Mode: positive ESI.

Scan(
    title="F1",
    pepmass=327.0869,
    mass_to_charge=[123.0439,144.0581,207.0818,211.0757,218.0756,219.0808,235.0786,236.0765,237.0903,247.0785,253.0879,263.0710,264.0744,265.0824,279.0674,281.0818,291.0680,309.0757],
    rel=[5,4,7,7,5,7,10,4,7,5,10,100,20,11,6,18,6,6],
    assignment=["","","C15H11O+","C14H11O2+","","C16H11O+","C16H11O2+","","C16H13O2+","C17H11O2+","C16H13O3+","C17H11O3+","","","C17H11O4+","C17H13O4+","C18H11O4+","C18H13O5+"]
)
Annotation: Likely formula C18H14O6 ([M+H]+, ion C18H15O6+). Estimated probability 0.84. RT 3.0 min.

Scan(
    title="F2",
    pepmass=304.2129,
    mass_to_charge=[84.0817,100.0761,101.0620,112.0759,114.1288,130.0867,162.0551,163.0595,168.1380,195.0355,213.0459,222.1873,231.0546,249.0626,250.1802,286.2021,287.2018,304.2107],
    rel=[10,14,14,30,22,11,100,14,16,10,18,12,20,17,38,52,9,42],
    assignment=["C5H10N+","C5H10NO+","C5H9O2+","C6H10NO+","C7H16N+","C6H12NO2+","","","C10H18NO+","","","C14H24NO+","","","C15H24NO2+","C15H28NO4+","","C15H30NO5+ (precursor)"]
)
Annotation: Likely formula C15H29NO5 ([M+H]+, ion C15H30NO5+). Estimated probability 0.94. RT 3.1 min.
Structure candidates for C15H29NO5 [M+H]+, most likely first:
  O=C(O)CCCCCCCC(O)CNCCCCC(=O)O (in silico) (11%)
  none of these (89%)

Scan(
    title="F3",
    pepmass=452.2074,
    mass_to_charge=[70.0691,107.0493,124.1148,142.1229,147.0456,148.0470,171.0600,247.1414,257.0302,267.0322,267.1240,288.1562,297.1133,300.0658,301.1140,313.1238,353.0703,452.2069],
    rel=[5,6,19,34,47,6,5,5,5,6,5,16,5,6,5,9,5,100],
    assignment=["","C7H7O+","","C8H16NO+","C9H7O2+","","","","","","C14H19O5+","","C18H17O4+","","","","","C26H30NO6+ (precursor)"]
)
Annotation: Best ion formula, uncertain: C26H30NO6+. Estimated probability 0.58. RT 3.2 min.

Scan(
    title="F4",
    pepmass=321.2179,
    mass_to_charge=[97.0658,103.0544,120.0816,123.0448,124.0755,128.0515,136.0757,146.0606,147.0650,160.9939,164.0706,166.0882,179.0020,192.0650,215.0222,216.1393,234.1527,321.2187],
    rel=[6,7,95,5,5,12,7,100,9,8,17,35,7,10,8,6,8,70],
    assignment=["C6H9O+","C8H7+","C8H10N+","","C7H10NO+","C9H6N+","C8H10NO+","C9H8NO+","","","C9H10NO2+","C9H12NO2+","","C10H10NO3+","","C14H18NO+","C14H20NO2+","C18H29N2O3+ (precursor)"]
)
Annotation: Best ion formula, uncertain: C18H29N2O3+. Estimated probability 0.57. RT 3.2 min.
Structure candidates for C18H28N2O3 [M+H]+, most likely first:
  2-(octylcarbamoylamino)-3-phenylpropanoic acid, CCCCCCCCNC(=O)NC(Cc1ccccc1)C(=O)O (6%)
  NCCCCCCCCC(=O)NC(Cc1ccccc1)C(=O)O (in silico) (4%)
  none of these (90%)

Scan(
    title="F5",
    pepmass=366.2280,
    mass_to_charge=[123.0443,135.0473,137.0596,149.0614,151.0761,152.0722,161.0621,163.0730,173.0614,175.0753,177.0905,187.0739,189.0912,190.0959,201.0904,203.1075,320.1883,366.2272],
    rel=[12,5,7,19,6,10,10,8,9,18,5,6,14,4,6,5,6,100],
    assignment=["","","","C9H9O2+","C9H11O2+","C8H10NO2+","C10H9O2+","","C11H9O2+","C11H11O2+","C11H13O2+","","C12H13O2+","","C13H13O2+","C13H15O2+","C18H26NO4+","C20H32NO5+ (precursor)"]
)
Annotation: Likely formula C20H31NO5 ([M+H]+, ion C20H32NO5+). Estimated probability 0.79. RT 3.3 min.

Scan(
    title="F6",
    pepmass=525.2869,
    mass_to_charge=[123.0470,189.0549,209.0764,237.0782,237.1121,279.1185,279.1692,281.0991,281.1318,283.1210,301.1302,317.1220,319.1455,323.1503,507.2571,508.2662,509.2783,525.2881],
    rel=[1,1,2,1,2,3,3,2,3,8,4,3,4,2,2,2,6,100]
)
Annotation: Best ion formula, uncertain: C22H46NaO12+. This ion alone may not settle the call. RT 3.3 min.

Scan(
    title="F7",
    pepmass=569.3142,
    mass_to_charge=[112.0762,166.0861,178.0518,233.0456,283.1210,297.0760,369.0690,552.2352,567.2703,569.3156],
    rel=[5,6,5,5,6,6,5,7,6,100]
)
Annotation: Ion formula C24H50NaO13+; adduct and structure open. This ion alone may not settle the call. RT 3.4 min.

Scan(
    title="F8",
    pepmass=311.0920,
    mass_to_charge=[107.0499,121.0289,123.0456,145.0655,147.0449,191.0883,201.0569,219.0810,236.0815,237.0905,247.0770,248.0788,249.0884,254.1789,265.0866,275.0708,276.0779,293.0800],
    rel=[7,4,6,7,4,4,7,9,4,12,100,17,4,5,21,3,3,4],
    assignment=["C7H7O+","C7H5O2+","","C10H9O+","","","C12H9O3+","C16H11O+","","C16H13O2+","C17H11O2+","","","","C17H13O3+","","",""]
)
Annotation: Likely formula C18H14O5 ([M+H]+, ion C18H15O5+). Estimated probability 0.86. RT 3.5 min.

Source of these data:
Organism: Ceratotherium simum simum
MS platform: maXis
Study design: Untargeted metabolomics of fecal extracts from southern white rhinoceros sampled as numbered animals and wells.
Material: feces
Extract: methanol
Method: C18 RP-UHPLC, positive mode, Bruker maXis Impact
Dataset: SD Zoo - TheWilds - Maxis
Keywords: Rhino, fecal
